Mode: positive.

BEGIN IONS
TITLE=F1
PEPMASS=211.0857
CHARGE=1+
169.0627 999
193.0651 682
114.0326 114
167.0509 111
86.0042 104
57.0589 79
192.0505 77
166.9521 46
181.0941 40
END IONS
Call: Ion formula probably C13H11N2O+. Estimated probability 0.61. RT = 2.0 min.
Structure candidates for C13H10N2O [M+H]+, most likely first: 5-phenyl-1,3-benzoxazol-2-amine, Nc1nc2cc(-c3ccccc3)ccc2o1 0.12 | none of these 0.88

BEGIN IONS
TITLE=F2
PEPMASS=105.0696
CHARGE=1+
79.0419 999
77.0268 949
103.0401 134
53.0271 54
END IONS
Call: Ion formula C8H9+; adduct and structure open. A better scan would help confirm this. RT = 2.0 min

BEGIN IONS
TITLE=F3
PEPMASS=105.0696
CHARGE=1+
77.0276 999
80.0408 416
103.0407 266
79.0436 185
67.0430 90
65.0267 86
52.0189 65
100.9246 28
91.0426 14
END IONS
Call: Ion formula probably C8H9+. Some main peaks are unassigned, so the spectrum may be mixed. RT = 2.0 min

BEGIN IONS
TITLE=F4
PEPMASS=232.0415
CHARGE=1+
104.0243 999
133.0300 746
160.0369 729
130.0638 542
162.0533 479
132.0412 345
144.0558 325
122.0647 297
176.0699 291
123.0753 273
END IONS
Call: No formula scored well. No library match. RT = 1.8 min

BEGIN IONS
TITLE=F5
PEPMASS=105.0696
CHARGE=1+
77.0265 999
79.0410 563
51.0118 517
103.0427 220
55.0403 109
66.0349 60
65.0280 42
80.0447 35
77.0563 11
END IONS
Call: Ion formula C8H9+; adduct and structure open. A better scan would help confirm this. Some main peaks are unassigned, so the spectrum may be mixed. RT = 2.0 min

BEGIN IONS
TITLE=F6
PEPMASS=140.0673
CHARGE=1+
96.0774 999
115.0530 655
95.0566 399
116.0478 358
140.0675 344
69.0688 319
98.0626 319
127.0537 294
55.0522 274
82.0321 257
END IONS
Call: Neutral losses: CO2 to 96.0774. Ion formula probably C5H11NNaO2+. A better scan would help confirm this. Some main peaks are unassigned, so the spectrum may be mixed. RT = 1.9 min

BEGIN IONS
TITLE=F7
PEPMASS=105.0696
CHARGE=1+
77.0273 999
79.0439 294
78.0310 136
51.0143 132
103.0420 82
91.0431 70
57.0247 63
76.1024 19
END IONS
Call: Ion formula probably C8H9+. A better scan would help confirm this. Some main peaks are unassigned, so the spectrum may be mixed. RT = 2.0 min

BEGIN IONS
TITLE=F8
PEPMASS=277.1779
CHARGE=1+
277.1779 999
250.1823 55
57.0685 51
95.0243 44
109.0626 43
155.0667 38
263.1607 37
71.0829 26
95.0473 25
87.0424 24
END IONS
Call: By mass alone: 87.0424 C4H7O2+, 57.0685 C4H9+. No formula scored well. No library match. RT = 1.8 min

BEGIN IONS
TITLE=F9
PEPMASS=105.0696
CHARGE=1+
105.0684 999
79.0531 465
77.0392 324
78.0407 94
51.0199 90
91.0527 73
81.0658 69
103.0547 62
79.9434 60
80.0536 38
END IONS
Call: Neutral losses: C2H4 to 77.0392. Ion formula C8H9+; adduct and structure open. A better scan would help confirm this. Estimated probability 0.98. RT = 1.9 min

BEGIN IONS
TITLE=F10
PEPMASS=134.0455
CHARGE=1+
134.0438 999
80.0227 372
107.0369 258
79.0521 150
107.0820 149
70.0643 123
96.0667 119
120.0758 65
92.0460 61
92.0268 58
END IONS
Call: By mass alone: 80.0227 C3H2N3+, 70.0643 C4H8N+. No formula scored well. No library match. RT = 1.8 min

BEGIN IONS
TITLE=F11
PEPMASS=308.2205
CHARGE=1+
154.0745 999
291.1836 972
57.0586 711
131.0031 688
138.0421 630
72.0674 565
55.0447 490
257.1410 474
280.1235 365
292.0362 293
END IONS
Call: Ion formula probably C18H30NO3+. A better scan would help confirm this. RT = 2.0 min

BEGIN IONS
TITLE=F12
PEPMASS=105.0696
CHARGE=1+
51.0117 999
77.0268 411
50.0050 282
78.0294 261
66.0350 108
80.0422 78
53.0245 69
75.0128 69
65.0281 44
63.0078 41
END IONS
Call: Ion formula probably C8H9+. Some main peaks are unassigned, so the spectrum may be mixed. RT = 2.0 min

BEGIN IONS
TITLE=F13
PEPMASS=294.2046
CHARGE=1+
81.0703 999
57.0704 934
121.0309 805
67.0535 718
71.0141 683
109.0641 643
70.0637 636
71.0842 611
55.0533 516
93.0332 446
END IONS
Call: Peaks explained: 109.0641 C7H9O+, 81.0703 C6H9+, 71.0141 C3H3O2+, 70.0637 C4H8N+, 67.0535 C5H7+, 57.0704 C4H9+. Ion formula probably C17H28NO3+. Estimated probability 0.66. RT = 1.8 min

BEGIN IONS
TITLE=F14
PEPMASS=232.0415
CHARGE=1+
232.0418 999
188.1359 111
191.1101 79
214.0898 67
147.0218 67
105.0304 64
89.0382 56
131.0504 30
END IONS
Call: Ion formula probably C10H11NNaO2S+. Another ion of the same compound would help confirm this. RT = 1.8 min

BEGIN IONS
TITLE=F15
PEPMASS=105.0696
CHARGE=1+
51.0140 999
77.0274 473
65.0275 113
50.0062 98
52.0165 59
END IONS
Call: Ion formula probably C8H9+. Some main peaks are unassigned, so the spectrum may be mixed. RT = 2.0 min

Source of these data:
Organism or sample type: Antarctic bacteria
MS platform: Agilent QTOF
This injection: medium: YES; treatment: untreated control
Title: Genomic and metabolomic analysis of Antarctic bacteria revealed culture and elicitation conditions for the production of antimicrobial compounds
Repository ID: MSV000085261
